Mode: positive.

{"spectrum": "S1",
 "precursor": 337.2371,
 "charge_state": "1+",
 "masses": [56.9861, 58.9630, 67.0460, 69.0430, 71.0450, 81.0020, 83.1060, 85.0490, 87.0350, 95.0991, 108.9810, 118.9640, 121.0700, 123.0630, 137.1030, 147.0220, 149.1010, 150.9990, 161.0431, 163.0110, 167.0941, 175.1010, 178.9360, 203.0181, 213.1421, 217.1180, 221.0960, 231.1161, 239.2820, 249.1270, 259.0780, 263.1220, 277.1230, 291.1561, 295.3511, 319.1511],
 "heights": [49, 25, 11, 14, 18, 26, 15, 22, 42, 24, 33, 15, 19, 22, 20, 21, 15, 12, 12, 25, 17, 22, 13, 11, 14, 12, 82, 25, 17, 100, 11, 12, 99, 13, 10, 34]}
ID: Tentative composition C20H33O4+. Much of the strong signal is not assigned to this ion. It comes off at 2306 s.

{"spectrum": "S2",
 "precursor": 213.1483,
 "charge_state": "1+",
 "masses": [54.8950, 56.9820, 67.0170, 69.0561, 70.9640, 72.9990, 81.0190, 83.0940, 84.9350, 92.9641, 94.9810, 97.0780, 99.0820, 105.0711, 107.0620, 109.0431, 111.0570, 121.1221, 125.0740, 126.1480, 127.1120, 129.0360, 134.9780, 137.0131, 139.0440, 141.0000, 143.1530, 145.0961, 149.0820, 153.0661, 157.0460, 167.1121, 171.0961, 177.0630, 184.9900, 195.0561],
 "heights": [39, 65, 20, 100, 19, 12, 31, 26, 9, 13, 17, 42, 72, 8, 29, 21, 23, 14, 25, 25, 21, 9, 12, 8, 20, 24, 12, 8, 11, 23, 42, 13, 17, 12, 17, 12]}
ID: No annotation. It comes off at 2306 s.

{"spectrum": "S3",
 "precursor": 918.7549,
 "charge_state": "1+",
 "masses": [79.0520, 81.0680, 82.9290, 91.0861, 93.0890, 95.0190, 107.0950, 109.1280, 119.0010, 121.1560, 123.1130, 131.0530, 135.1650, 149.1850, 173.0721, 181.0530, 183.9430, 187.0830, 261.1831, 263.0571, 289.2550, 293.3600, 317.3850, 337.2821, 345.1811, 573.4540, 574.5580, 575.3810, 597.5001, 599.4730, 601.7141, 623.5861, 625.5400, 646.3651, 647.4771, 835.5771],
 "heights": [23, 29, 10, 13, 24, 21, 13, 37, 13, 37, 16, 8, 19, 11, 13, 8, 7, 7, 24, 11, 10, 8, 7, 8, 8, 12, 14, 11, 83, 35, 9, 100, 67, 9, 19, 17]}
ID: The ion is C59H100NO6+. It comes off at 2306 s.

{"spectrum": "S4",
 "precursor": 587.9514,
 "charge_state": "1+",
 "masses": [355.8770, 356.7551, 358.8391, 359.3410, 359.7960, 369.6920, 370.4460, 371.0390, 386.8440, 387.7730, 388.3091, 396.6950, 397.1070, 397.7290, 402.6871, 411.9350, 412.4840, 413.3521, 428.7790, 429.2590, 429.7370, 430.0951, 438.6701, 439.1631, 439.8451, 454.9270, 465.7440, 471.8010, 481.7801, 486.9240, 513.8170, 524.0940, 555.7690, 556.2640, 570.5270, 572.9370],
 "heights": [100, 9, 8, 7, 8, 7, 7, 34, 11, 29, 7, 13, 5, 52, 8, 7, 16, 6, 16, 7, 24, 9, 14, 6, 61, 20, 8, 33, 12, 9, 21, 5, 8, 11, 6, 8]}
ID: Likely inorganic or metal-containing ion. It comes off at 2306 s.

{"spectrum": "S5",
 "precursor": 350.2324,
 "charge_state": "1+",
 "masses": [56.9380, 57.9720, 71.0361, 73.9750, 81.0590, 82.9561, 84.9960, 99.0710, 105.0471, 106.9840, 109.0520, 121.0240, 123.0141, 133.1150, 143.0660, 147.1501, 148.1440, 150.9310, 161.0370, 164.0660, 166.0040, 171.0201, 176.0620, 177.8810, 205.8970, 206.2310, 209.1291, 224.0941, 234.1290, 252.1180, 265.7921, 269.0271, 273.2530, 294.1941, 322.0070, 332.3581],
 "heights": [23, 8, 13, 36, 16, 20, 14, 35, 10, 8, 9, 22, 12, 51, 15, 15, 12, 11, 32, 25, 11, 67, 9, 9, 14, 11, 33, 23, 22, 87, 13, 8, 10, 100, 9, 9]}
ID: Tentative composition C20H32NO4+. A better scan would help confirm this. Much of the strong signal is not assigned to this ion. It comes off at 2306 s.

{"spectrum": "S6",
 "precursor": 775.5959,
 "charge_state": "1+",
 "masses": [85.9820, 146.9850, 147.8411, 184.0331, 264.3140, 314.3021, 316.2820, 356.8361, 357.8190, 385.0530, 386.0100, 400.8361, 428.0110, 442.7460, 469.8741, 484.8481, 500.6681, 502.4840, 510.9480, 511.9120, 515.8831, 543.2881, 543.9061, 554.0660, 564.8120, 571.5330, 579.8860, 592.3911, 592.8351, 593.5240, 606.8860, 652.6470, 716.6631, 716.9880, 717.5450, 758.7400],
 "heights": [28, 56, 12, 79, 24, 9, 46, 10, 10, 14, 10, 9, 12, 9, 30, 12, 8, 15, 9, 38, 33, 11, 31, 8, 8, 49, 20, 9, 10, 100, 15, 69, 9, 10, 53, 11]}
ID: Likely the lipid PC 34:2 (C42H80NO8P, [M+NH4]+). It comes off at 2306 s.

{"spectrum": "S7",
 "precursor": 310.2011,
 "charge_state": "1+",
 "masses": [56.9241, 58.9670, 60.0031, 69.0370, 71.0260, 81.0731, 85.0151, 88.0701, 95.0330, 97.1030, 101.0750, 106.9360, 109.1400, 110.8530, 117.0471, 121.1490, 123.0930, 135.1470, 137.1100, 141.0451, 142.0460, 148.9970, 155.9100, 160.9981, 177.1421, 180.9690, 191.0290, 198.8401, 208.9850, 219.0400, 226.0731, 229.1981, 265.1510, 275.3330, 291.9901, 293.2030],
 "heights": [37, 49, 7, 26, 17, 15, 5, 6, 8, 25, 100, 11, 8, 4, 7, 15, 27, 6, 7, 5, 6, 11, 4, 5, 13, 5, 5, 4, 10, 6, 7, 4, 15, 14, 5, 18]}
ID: Tentative composition C17H28NO4+. Much of the strong signal is not assigned to this ion. It comes off at 2306 s.

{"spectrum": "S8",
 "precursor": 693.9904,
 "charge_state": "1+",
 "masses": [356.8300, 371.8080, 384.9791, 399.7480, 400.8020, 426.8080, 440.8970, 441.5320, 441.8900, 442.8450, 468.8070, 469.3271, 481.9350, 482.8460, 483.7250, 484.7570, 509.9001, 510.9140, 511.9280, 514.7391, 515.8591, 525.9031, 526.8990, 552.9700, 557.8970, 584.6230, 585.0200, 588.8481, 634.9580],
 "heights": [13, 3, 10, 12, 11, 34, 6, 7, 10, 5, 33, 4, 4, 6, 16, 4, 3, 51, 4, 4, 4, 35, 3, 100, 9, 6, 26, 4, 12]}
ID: Likely inorganic or metal-containing ion. It comes off at 2306 s.

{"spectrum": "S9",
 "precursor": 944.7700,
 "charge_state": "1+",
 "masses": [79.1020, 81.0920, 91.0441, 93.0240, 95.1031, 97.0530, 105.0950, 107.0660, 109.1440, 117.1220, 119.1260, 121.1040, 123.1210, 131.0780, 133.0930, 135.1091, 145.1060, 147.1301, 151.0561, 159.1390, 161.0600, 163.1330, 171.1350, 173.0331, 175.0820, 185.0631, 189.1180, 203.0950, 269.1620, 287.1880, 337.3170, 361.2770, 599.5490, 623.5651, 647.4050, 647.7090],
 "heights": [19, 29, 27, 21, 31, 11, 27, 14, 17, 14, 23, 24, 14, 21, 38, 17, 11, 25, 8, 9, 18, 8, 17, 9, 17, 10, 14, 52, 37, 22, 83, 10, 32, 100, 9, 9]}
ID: Tentative composition C61H102NO6+. Much of the strong signal is not assigned to this ion. It comes off at 2306 s.

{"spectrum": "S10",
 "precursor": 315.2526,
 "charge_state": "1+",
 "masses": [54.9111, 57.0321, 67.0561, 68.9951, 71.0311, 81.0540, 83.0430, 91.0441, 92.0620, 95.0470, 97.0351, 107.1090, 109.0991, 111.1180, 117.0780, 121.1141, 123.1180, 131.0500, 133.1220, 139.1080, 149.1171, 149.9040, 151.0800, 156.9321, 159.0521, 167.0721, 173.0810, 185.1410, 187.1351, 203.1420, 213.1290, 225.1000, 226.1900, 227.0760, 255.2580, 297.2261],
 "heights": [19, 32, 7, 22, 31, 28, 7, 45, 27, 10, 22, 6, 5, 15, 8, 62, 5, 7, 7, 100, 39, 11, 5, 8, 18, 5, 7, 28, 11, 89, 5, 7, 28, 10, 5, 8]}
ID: Tentative composition C18H35O4+. A better scan would help confirm this. Much of the strong signal is not assigned to this ion. It comes off at 2307 s.

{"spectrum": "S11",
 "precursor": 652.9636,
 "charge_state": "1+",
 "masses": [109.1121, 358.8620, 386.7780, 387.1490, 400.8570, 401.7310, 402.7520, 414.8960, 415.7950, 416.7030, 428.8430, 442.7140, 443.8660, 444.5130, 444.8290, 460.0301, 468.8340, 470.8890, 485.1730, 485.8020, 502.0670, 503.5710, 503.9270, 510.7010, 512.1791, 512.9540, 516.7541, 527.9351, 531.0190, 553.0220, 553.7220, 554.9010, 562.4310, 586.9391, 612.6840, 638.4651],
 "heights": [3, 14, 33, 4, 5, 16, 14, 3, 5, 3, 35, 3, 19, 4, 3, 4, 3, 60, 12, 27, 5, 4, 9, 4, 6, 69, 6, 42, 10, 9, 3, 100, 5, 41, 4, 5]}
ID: Likely inorganic or metal-containing ion. It comes off at 2307 s.

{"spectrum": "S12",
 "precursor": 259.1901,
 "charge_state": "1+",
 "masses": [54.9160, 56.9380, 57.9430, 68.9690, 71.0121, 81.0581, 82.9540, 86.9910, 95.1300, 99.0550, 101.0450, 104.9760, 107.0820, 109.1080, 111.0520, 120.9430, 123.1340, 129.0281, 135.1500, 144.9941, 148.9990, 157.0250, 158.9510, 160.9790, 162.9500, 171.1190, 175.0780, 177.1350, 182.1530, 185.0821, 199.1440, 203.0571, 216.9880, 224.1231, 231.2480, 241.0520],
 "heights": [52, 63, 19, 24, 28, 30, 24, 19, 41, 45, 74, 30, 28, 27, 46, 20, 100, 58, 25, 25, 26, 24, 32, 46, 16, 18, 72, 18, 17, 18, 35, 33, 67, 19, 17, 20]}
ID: No confident match or formula. It comes off at 2307 s.

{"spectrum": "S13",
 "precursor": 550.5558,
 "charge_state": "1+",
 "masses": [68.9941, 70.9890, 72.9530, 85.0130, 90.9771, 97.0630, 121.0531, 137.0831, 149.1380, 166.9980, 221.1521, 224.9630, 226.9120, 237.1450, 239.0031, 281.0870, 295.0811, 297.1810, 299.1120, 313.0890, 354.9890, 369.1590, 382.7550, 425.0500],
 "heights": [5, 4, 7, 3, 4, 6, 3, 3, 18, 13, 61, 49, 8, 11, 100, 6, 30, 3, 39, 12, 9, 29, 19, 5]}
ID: Tentative composition C36H72NO2+. Another ion of the same compound would help confirm this. Much of the strong signal is not assigned to this ion. It comes off at 2307 s.

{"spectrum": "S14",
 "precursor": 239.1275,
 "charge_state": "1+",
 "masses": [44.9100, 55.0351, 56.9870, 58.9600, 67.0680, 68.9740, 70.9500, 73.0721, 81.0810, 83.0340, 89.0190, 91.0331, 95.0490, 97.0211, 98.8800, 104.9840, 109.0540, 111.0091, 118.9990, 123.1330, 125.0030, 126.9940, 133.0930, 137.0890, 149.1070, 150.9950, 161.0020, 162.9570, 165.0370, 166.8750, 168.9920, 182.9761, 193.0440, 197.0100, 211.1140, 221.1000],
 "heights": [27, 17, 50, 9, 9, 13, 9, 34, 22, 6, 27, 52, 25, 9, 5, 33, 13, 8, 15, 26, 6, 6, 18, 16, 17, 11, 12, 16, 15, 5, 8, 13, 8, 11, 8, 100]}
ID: Unassigned. It comes off at 2307 s.

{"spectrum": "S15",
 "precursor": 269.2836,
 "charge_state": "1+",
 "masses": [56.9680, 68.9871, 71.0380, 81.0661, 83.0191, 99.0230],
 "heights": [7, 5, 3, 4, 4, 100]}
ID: Candidate ion formulas, none certain: C18H37O+ 0.10. It comes off at 2307 s.

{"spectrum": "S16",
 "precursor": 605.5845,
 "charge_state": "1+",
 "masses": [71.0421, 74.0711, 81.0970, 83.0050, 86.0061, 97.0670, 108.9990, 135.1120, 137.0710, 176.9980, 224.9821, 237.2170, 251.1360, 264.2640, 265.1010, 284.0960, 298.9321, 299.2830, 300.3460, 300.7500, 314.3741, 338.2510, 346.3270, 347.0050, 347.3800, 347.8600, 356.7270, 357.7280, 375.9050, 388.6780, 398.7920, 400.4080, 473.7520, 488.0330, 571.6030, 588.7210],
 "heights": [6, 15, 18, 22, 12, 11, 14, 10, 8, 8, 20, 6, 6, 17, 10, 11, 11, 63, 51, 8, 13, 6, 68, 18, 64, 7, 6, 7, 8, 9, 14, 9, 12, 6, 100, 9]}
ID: No annotation. It comes off at 2307 s.

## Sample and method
Sample origin: Homo sapiens
Acquired on: Orbitrap Eclipse
Study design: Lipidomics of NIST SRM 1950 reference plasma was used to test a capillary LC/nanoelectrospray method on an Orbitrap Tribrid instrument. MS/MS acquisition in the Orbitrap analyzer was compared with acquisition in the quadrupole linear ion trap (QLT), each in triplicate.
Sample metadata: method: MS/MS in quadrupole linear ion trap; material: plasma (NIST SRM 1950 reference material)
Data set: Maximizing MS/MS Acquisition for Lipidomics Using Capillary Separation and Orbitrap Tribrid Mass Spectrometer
